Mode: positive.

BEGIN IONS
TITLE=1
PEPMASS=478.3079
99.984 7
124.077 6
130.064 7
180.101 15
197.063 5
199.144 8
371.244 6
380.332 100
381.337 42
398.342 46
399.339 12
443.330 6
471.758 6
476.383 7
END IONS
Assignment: Ion C27H45NO4P+, likely [M+H]+ of C27H44NO4P; structure open. Observed at 266 s.
Annotated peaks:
- 130.064: C9H8N+
- 380.332: C27H42N+
- 398.342: C27H44NO+
Possible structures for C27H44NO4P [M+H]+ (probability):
- CC1CCC2C(C)C3C(CC4C5CC=C6CC(OP(=O)(O)O)CCC6(C)C5CCC43C)N2C1 (in silico) (0.10)
- CC1CCC2C(C)C3CCC4C(CC5C4CC=C4CC(OP(=O)(O)O)CCC45C)C3CN2C1 (in silico) (0.04)
- none of these (0.86)

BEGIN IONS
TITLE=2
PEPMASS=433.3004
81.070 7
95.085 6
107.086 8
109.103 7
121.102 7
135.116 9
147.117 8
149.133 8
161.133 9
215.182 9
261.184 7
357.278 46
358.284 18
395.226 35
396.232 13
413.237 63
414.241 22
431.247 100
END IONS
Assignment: Tentative composition C26H41O5+. Much of the strong signal is not assigned to this ion. Observed at 362 s.

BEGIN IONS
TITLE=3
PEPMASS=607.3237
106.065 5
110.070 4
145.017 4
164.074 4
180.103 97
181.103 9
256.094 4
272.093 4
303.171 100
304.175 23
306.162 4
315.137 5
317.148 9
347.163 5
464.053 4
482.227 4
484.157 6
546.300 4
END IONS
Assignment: Ion C33H43N4O7+, likely [M+H]+ of C33H42N4O7; structure open. Observed at 262 s.
Annotated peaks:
- 106.065: C7H8N+
- 180.103: C10H14NO2+
- 315.137: C22H19O2+
- 317.148: C17H21N2O4+
- 347.163: C23H23O3+

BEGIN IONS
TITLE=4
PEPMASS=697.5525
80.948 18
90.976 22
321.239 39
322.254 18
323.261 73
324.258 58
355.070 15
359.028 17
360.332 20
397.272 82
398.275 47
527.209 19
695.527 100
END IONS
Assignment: Reads as inorganic or metal-containing ion. This scan alone may not settle the call. Observed at 580 s.

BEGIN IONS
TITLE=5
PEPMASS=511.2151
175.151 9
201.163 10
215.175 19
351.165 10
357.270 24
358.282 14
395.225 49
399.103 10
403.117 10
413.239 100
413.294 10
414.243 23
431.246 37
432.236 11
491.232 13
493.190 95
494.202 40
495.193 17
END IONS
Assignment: [M+K]+ of C24H40O7S; probably Ursodeoxycholic acid 3-sulfate, CC(CCC(=O)O)C1CCC2C3C(O)CC4CC(OS(=O)(=O)O)CCC4(C)C3CCC12C or a near isomer. This ion alone may not settle the call. Observed at 310 s.
Annotated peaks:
- 175.151: C10H23S+
- 201.163: C15H21+
- 351.165: C19H27O4S+
- 395.225: C22H35O4S+
- 403.117: C16H28KO7S+
- 413.239: C24H38KO3+
- 431.246: C22H39O6S+

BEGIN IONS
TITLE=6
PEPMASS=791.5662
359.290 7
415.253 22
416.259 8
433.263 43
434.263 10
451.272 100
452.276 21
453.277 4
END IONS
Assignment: Tentative composition C48H80KO6+. This ion alone may not settle the call. Much of the strong signal is not assigned to this ion. Observed at 416 s.

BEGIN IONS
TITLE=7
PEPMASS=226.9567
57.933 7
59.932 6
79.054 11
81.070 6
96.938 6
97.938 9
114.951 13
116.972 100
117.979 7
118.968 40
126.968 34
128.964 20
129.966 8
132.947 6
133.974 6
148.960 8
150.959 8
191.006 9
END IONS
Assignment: Reads as inorganic or metal-containing ion. Observed at 552 s.

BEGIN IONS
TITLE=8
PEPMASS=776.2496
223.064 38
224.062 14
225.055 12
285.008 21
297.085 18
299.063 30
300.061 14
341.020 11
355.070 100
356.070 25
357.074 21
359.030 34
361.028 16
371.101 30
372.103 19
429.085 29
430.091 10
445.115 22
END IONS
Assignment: Reads as siloxane background ion. Observed at 598 s.

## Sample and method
Source: Homo sapiens
Mass spectrometer: maXis
Preparation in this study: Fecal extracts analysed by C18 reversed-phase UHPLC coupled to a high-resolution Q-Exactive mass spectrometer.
Clinical group: Crohn's disease
Material: feces
Title: IBD Severity Part 2 Human Samples
Accession: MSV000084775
